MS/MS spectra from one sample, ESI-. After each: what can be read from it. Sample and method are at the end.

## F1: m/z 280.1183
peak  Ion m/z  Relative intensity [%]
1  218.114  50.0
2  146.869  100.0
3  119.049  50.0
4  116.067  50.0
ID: Ion formula probably C14H18NO5-. Some main peaks are unassigned, so the spectrum may be mixed. The spectrum may be mixed. RT 202 s.

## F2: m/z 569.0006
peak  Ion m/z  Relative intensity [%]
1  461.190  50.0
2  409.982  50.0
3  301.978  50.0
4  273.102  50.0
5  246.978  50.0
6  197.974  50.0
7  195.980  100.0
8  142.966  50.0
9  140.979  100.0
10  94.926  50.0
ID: Reads as inorganic or metal-containing ion. The spectrum may be mixed. RT 202 s.

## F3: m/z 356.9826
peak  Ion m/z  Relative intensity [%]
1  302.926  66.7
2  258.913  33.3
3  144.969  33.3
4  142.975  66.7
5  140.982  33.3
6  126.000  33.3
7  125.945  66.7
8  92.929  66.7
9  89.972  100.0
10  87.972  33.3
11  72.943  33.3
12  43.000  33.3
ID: Reads as inorganic or metal-containing ion. The spectrum may be mixed. RT 203 s.

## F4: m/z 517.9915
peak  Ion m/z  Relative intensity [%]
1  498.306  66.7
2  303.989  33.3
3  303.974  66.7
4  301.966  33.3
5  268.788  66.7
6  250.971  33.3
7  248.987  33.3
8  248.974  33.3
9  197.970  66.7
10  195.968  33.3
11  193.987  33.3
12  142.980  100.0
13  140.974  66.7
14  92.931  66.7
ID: Reads as inorganic or metal-containing ion. The spectrum may be mixed. RT 203 s.

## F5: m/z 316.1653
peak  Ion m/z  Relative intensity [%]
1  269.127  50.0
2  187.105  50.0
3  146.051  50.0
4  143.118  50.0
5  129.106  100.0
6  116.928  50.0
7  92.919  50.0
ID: Ion formula probably C17H22N3O3-. Some main peaks are unassigned, so the spectrum may be mixed. The spectrum may be mixed. RT 203 s.

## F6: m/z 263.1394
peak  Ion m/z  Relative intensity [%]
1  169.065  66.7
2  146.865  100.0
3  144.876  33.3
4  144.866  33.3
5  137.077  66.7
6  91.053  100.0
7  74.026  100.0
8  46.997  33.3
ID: Ion formula probably C14H19N2O3-. A better scan would help confirm this. Some main peaks are unassigned, so the spectrum may be mixed. The spectrum may be mixed. RT 204 s.

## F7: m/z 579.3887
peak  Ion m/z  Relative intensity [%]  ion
1  435.240  100.0  C24H35O7-
2  75.010  100.0  C2H3O3-
ID: Ion formula probably C33H55O8-. A better scan would help confirm this. RT 205 s.

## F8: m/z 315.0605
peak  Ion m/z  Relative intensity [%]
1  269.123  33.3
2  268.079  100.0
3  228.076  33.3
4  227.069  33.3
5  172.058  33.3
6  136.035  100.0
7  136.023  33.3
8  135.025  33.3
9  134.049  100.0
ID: Ion formula probably C9H16ClN2O8-. Another ion of the same compound would help confirm this. Some main peaks are unassigned, so the spectrum may be mixed. The spectrum may be mixed. RT 206 s.

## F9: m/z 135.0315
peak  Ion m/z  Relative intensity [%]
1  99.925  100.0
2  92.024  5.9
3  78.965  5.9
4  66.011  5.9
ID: Ion formula probably C5H3N4O-. A better scan would help confirm this. Some main peaks are unassigned, so the spectrum may be mixed. The spectrum may be mixed. RT 206 s.

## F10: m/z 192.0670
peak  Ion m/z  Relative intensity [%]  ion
1  156.846  4.1
2  99.924  4.1
3  74.026  100.0  C2H4NO2-
ID: Ion C10H10NO3-, likely [M-H]- of C10H11NO3; structure open. A better scan would help confirm this. RT 206 s.
Chance of each structure for C10H11NO3 [M-H]-: Phenylacetylglycine, O=C(O)CNC(=O)Cc1ccccc1 29%; N-Formyl-phenylalanine, O=CNC(Cc1ccccc1)C(=O)O 5%; N-(2-hydroxyacetyl)-2-phenylacetamide, O=C(CO)NC(=O)Cc1ccccc1 3%; none of these 63%

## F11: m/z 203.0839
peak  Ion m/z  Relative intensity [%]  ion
1  144.869  33.3
2  116.049  66.7  C8H6N- (piece *c1c[nH]c2ccccc12)
3  74.025  100.0  C2H4NO2- glycinate
ID: [M-H]- of C11H12N2O2, probably Tryptophan, NC(Cc1c[nH]c2ccccc12)C(=O)O. A better scan would help confirm this. RT 206 s.
Chance of each structure for C11H12N2O2 [M-H]-: Tryptophan, NC(Cc1c[nH]c2ccccc12)C(=O)O 86%; none of these 14%

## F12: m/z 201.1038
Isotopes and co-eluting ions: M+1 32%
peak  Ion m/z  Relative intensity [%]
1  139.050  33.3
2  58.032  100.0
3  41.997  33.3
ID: Ion formula probably C12H13N2O-. A better scan would help confirm this. Some main peaks are unassigned, so the spectrum may be mixed. RT 207 s.

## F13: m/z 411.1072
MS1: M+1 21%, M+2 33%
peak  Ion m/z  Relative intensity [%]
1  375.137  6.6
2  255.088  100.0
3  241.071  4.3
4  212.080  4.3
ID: [M+Cl]- of C17H20N4O6, probably Riboflavin, Cc1cc2nc3c(=O)[nH]c(=O)nc-3n(CC(O)C(O)C(O)CO)c2cc1C. RT 207 s.
Chance of each structure for C17H20N4O6 [M+Cl]-: Riboflavin, Cc1cc2nc3c(=O)[nH]c(=O)nc-3n(CC(O)C(O)C(O)CO)c2cc1C 75%; Cc1cc2nc(-c3nnco3)c(=O)n(CC(O)C(O)C(O)CO)c2cc1C 7%; Cc1cc(CC(O)C(O)C(O)CO)c2nc3[nH]c(=O)[nH]c(=O)c3nc2c1C 5%; Cc1cc2nc3[nH]c(=O)n(CC(O)C(O)C(O)CO)c(=O)c3nc2cc1C 5%; Cc1cccc2c1nc1c(=O)n(C)c(=O)nc-1n2CC(O)C(O)C(O)CO 4%; none of these 4%

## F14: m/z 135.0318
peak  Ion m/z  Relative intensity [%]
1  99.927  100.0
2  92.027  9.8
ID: Ion formula probably C5H3N4O-. A better scan would help confirm this. Some main peaks are unassigned, so the spectrum may be mixed. The spectrum may be mixed. RT 208 s.

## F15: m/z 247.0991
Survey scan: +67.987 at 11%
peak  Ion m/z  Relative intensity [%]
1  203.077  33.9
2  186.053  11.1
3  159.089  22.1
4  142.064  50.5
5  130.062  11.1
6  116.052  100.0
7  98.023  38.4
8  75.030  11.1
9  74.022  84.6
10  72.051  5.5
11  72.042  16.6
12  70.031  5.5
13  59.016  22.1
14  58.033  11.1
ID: Ion formula probably C13H13N2O3-. What was isolated is the M+2 isotope of that ion. RT 208 s.

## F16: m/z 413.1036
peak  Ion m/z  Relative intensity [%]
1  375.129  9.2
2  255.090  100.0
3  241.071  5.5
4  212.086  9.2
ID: Tentatively Riboflavin, Cc1cc2nc3c(=O)[nH]c(=O)nc-3n(CC(O)C(O)C(O)CO)c2cc1C or a related isomer (C17H20N4O6, [M+Cl]-). What was isolated is the M+2 isotope of that ion. RT 208 s.

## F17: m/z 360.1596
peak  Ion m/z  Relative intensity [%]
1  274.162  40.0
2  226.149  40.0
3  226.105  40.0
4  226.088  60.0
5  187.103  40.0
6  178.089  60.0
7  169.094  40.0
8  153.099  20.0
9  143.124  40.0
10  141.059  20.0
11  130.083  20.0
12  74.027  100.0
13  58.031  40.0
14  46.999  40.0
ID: By mass alone: 58.031 C2H4NO-. No formula scored well. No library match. RT 208 s.

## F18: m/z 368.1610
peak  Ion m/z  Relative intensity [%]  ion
1  360.148  50.0
2  232.106  50.0  C12H14N3O2-
3  226.153  50.0
4  226.096  100.0
5  220.102  50.0
6  177.100  50.0
7  164.067  50.0  C4H10N3O4-
8  148.046  50.0
9  94.923  50.0
ID: Ion C20H22N3O4-, likely [M-H]- of C20H23N3O4; structure open. A better scan would help confirm this. RT 208 s.
Chance of each structure for C20H23N3O4 [M-H]-: Gly-Phe-Phe, NCC(=O)NC(Cc1ccccc1)C(=O)NC(Cc1ccccc1)C(=O)O 25%; Phe-Gly-Phe, NC(Cc1ccccc1)C(=O)NCC(=O)NC(Cc1ccccc1)C(=O)O 17%; O=C(CNCc1ccccc1)NCC(=O)NC(Cc1ccccc1)C(=O)O 5%; none of these 53%

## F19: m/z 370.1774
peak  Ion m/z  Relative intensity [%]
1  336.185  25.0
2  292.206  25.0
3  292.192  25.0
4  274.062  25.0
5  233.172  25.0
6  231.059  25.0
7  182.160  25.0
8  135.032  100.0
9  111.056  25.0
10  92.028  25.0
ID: Ion formula probably C20H24N3O4-. RT 208 s.

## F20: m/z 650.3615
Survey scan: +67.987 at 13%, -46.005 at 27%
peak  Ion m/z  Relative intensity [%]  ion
1  650.368  25.0  C31H57NO11P- (precursor)
2  632.355  25.0  C31H55NO10P- loss of H2O
3  632.320  25.0
4  573.282  25.0  C28H46O10P- loss of C3H11NO
5  564.328  25.0  C27H51NO9P- loss of C4H6O2
6  563.337  100.0
7  563.317  50.0
8  409.220  50.0  C22H33O7-
9  391.219  25.0
10  255.229  25.0
11  195.972  25.0
12  152.995  25.0  C3H6O5P-
ID: Ion formula probably C31H57NO11P-. RT 209 s.

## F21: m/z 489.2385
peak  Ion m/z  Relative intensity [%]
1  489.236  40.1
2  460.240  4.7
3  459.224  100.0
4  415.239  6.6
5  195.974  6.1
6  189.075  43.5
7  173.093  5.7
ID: Precursor loses CH2O to 459.224. Formula candidates: C21H37N4O7S-, score 0.11. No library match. RT 209 s.

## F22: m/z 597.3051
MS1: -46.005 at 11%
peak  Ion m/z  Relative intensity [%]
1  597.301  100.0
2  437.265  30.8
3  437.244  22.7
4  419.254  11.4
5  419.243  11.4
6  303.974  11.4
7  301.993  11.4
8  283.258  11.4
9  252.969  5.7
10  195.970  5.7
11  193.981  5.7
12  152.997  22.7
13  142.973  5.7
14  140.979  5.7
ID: Formula candidates: C27H50O12P-, score 0.32. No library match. RT 210 s.

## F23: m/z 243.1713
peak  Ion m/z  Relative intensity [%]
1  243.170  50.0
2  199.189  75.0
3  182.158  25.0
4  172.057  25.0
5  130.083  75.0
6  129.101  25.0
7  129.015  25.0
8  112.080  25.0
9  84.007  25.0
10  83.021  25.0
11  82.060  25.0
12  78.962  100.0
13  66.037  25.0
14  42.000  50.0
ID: Ion formula probably C12H23N2O3-. A better scan would help confirm this. Some main peaks are unassigned, so the spectrum may be mixed. RT 210 s.

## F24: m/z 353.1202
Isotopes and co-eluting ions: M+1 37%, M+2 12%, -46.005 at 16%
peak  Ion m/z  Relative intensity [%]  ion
1  353.118  33.3  C16H21N2O5S- (precursor)
2  281.049  33.3  C13H13O5S- loss of C3H8N2
3  261.120  33.3
4  219.111  33.3
5  180.071  100.0  C6H14NO3S-
6  177.031  33.3  C8H5N2O3-
7  140.972  33.3
8  138.048  33.3
9  99.055  33.3  C4H7N2O-
10  41.999  33.3  CNO-
ID: Ion formula probably C16H21N2O5S-. A better scan would help confirm this. RT 211 s.

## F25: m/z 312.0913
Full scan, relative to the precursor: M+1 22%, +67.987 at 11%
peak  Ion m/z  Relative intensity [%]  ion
1  222.066  79.8
2  207.039  63.9
3  180.055  47.9
4  179.058  31.9
5  178.036  100.0
6  165.038  16.0
7  149.015  16.0
8  148.003  16.0
9  144.869  16.0
10  135.029  47.9
11  134.057  16.0  C3H8N3O3-
12  123.026  16.0
13  65.012  16.0
14  41.995  16.0
ID: Ion C11H14N5O6-, likely [M-H]- of C11H15N5O6; structure open. A better scan would help confirm this. RT 212 s.
Chance of each structure for C11H15N5O6 [M-H]-: COc1nc2c(=O)[nH]c(N)nc2n1C1OC(CO)C(O)C1O 10%; Cn1c(=O)n(C2OC(CO)C(O)C2O)c2nc(N)[nH]c(=O)c21 7%; none of these 83%

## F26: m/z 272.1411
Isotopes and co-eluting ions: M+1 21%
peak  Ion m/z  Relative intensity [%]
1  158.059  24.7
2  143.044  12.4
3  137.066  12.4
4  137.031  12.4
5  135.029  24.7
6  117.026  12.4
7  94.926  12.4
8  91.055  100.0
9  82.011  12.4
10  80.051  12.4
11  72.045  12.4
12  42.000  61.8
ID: By mass alone: 80.051 C5H6N-, 72.045 C3H6NO-. No formula scored well. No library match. RT 212 s.

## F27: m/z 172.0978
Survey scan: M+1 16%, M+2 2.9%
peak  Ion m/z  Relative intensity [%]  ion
1  130.086  100.0  C6H12NO2- loss of C2H2O
2  58.030  15.2  C2H4NO-
ID: Tentatively N-acetyl-l-leucine, CC(=O)NC(CC(C)C)C(=O)O or a related isomer (C8H15NO3, [M-H]-). RT 213 s.
Chance of each structure for C8H15NO3 [M-H]-: N-acetyl-l-leucine, CC(=O)NC(CC(C)C)C(=O)O 52%; N-Acetyl-allo-isoleucine, CCC(C)C(NC(C)=O)C(=O)O 19%; none of these 29%

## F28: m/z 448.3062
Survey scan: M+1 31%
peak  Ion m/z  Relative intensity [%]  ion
1  448.302  100.0  C26H42NO5- (precursor)
2  404.317  1.0  C25H42NO3- loss of CO2
3  399.264  0.5
4  386.299  1.0
5  371.036  0.5
6  305.979  0.5
7  303.979  0.5
8  294.963  0.5
9  250.989  0.5
10  248.971  0.5
11  135.040  1.6
12  94.920  0.5
13  75.028  0.5
14  74.026  8.9  C2H4NO2-
ID: Tentatively Glycohyodeoxycholic acid, CC(CCC(=O)NCC(=O)O)C1CCC2C3CC(O)C4CC(O)CCC4(C)C3CCC12C or a related isomer (C26H43NO5, [M-H]-). RT 213 s.
Chance of each structure for C26H43NO5 [M-H]-: glycodeoxycholic acid, CC(CCC(=O)NCC(=O)O)C1CCC2C3CCC4CC(O)CCC4(C)C3CC(O)C12C 30%; CC(CCC(=O)NCC(=O)O)C1CCC2C3C(O)CC4C(O)CCCC4(C)C3CCC12C 14%; Glycoursodeoxycholic acid, CC(CCC(=O)NCC(=O)O)C1CCC2C3C(O)CC4CC(O)CCC4(C)C3CCC12C 4%; Glycohyodeoxycholic acid, CC(CCC(=O)NCC(=O)O)C1CCC2C3CC(O)C4CC(O)CCC4(C)C3CCC12C 4%; none of these 48%

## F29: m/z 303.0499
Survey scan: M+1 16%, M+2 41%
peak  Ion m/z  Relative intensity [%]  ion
1  267.075  36.0  C10H11N4O5- loss of HCl
2  135.030  100.0
ID: [M+Cl]- of C10H12N4O5, probably Inosine, O=c1nc[nH]c2c1ncn2C1OC(CO)C(O)C1O. RT 214 s.
Chance of each structure for C10H12N4O5 [M+Cl]-: Inosine, O=c1nc[nH]c2c1ncn2C1OC(CO)C(O)C1O 78%; none of these 22%

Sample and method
Species: Homo sapiens
Instrument: ABI Sciex 6600 TripleTOF
Study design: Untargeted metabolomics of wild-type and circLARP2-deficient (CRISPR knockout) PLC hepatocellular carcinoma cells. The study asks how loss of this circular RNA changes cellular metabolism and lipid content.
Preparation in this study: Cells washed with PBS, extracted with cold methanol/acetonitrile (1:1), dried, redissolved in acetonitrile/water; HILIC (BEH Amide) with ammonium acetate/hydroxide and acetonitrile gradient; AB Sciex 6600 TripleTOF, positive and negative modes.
Genotype: circLARP2 knockout
Material: Cultured cells
Strain: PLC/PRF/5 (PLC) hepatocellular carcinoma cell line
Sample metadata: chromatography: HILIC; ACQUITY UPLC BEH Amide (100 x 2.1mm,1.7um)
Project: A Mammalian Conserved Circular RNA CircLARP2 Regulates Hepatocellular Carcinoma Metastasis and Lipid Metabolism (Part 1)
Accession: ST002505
